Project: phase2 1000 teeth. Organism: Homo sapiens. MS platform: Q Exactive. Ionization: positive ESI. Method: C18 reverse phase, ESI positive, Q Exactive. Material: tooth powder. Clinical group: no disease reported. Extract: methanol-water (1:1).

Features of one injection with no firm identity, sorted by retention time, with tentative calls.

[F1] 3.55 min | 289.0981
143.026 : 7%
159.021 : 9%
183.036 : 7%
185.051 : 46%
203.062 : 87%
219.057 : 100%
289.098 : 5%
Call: Candidate ion formulas, none certain: C16H18O3P+, score 0.73. If right, neutral C16H17O3P, [M+H]+.

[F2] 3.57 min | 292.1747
89.060 : 39% "C4H9O2+"
97.101 : 2%
101.060 : 63% "C5H9O2+ (loss of C8H17NO4)"
113.060 : 100% "C6H9O2+ (loss of C7H17NO4)"
133.086 : 47% "C6H13O3+ (loss of C7H13NO3)"
Call: Ion formula probably C13H26NO6+. Estimated probability 0.76.

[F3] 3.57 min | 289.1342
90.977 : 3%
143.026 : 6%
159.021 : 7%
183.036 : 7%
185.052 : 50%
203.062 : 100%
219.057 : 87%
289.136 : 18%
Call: Candidate ion formulas, none certain: C16H18FN2O2+, score 0.25; C17H22O2P+, score 0.21.

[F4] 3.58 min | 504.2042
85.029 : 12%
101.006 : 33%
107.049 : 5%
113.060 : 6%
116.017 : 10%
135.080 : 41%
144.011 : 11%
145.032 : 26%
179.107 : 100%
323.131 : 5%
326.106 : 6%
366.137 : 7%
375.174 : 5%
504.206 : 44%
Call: Candidate ion formulas, none certain: C26H34NO7S+, score 0.42. Small ions: 135.080 C9H11O+, 113.060 C6H9O2+, 85.029 C4H5O2+.

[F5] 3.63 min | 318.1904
89.060 : 25% "C4H9O2+"
95.086 : 28% "C7H11+"
123.080 : 71% "C8H11O+ (loss of C7H17NO5)"
133.086 : 24% "C6H13O3+ (loss of C9H15NO3)"
151.075 : 37% "C9H11O2+ (loss of C6H17NO4)"
157.050 : 15% "C7H9O4+ (loss of C8H19NO2)"
167.107 : 19% "C10H15O2+ (loss of C5H13NO4)"
169.086 : 33% "C9H13O3+ (loss of C6H15NO3)"
195.102 : 31%
213.112 : 100% "C11H17O4+ (loss of C4H11NO2)"
237.185 : 19%
257.138 : 24% "C13H21O5+ (loss of C2H7NO)"
265.180 : 10%
301.164 : 53% "C15H25O6+ (loss of NH3)"
Call: Ion C15H28NO6+, likely [M+NH4]+ of C15H24O6; structure open. Estimated probability 0.85.

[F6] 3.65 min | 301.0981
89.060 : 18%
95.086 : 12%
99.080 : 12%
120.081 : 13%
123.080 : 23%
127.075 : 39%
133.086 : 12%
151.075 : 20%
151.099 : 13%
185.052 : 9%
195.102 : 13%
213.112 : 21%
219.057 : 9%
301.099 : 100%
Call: Small ions: 123.080 C8H11O+, 120.081 C8H10N+, 99.080 C6H11O+, 95.086 C7H11+, 89.060 C4H9O2+. Commonly read as 120.081 (phenylalanine immonium), 89.060 (polyethylene glycol unit), though other structures fit.

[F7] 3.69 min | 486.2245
82.065 : 2%
86.060 : 3%
102.055 : 5%
107.049 : 4%
113.060 : 2%
135.080 : 61% "C9H11O+"
161.096 : 4%
179.107 : 3%
209.076 : 5%
209.117 : 100% "C12H17O3+"
227.083 : 2%
301.120 : 35% "C15H22ClO4+ (loss of C9H15NO3)"
Call: Ion formula probably C24H37ClNO7+. Estimated probability 0.54.

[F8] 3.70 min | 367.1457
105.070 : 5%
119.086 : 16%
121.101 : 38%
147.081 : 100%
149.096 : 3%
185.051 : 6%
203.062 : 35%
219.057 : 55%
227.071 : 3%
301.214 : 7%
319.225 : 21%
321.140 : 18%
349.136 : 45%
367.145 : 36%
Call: Candidate ion formulas, none certain: C23H24ClO2+, score 0.29; C22H24O3P+, score 0.13. Mass differences fit H2O to 349.136, CH2O2 to 321.140. Small ions: 121.101 C9H13+, 119.086 C9H11+.

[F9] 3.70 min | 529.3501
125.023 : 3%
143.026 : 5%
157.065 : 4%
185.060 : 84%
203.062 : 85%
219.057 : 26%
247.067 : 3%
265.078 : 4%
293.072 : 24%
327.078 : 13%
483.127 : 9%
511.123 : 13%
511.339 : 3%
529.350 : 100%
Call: Candidate ion formulas, none certain: C25H54O9P+, score 0.59. If right, neutral C25H53O9P, [M+H]+. Under C25H54O9P+: fragments: 185.060 C12H9O2+, 157.065 C11H9O+, 125.023 C6H5O3+.

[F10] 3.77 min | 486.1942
87.044 : 3%
135.080 : 12% "C9H11O+"
143.070 : 100% "C7H11O3+"
173.096 : 17% "C12H13O+"
207.084 : 7%
227.083 : 12%
277.143 : 5% "C16H21O4+"
323.044 : 2%
Call: Ion formula probably C20H33NNaO11+. This ion alone may not settle the call. Estimated probability 0.55.

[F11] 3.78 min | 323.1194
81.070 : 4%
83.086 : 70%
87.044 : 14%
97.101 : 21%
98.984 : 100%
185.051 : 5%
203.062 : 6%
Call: Small ions: 97.101 C7H13+, 87.044 C4H7O2+, 83.086 C6H11+.

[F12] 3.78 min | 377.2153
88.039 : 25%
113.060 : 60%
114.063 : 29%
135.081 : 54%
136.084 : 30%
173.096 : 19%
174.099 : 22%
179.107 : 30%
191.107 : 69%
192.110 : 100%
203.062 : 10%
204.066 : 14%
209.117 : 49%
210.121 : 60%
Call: Composition C21H30NO5+; not identified further. The selected precursor is its M+1 isotope peak. Estimated probability 0.95.

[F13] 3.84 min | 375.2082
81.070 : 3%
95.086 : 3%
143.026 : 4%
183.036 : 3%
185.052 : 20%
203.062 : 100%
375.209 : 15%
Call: Tentatively 2-diphenylphosphoryldecane-3,6-diol, CCCCC(O)CCC(O)C(C)P(=O)(c1ccccc1)c1ccccc1 or a related isomer (C22H31O3P, [M+H]+). Likely class: Benzene and substituted derivatives. Estimated probability 0.51.
Possible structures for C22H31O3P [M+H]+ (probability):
  6-diphenylphosphoryldecane-2,5-diol, CCCCC(C(O)CCC(C)O)P(=O)(c1ccccc1)c1ccccc1 15%
  2-diphenylphosphoryldecane-3,6-diol, CCCCC(O)CCC(O)C(C)P(=O)(c1ccccc1)c1ccccc1 14%
  other 71%

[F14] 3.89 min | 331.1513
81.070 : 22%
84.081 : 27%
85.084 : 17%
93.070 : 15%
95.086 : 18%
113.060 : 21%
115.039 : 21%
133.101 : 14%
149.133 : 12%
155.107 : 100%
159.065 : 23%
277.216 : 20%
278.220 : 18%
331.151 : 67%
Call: Small ions: 159.065 C7H11O4+, 155.107 C9H15O2+, 149.133 C11H17+, 133.101 C10H13+, 115.039 C5H7O3+, 113.060 C6H9O2+, 95.086 C7H11+, 93.070 C7H9+, 84.081 C5H10N+, 81.070 C6H9+. Commonly read as 84.081 (lysine or pipecolate immonium), though other structures fit.

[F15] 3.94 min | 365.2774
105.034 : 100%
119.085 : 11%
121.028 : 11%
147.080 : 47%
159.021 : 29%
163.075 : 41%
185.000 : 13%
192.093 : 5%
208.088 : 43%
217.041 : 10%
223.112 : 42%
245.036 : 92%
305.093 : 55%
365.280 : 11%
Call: Ion formula probably C19H38N2NaO3+. This scan alone may not settle the call.
